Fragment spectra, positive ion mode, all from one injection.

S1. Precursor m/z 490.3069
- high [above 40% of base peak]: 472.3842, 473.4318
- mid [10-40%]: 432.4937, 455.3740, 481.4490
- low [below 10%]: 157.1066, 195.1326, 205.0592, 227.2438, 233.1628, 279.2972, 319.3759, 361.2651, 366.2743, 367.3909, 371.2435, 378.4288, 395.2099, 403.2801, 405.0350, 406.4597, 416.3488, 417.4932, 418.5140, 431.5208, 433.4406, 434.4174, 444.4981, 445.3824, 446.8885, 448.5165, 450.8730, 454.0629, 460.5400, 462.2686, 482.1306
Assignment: Tentative composition C28H45NO4P+. Another ion of the same compound would help confirm this. Much of the strong signal is not assigned to this ion. RT 1736 s.

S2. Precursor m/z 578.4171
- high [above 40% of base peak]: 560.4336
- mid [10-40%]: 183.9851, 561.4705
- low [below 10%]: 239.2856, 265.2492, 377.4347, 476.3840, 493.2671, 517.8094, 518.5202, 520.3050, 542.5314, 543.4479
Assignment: Ion formula C30H61NO7P+; adduct and structure open. A better scan would help confirm this. Much of the strong signal is not assigned to this ion. RT 1751 s.

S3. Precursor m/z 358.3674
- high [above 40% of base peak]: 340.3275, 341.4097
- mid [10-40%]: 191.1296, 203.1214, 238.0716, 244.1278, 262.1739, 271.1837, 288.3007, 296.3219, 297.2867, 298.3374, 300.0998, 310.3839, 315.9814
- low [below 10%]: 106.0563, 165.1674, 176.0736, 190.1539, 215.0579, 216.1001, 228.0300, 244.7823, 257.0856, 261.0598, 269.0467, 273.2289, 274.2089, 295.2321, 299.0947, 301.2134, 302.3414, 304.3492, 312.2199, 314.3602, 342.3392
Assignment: Tentative composition C22H48NO2+. RT 1760 s.

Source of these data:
Source: Homo sapiens
MS platform: LTQ Orbitrap Velos
Sample metadata: material: Calu-3 2B4 cells; treatment: MERS-CoV delta4b mutant infection; time: 0 hours; method: lipidomics, positive mode
Study: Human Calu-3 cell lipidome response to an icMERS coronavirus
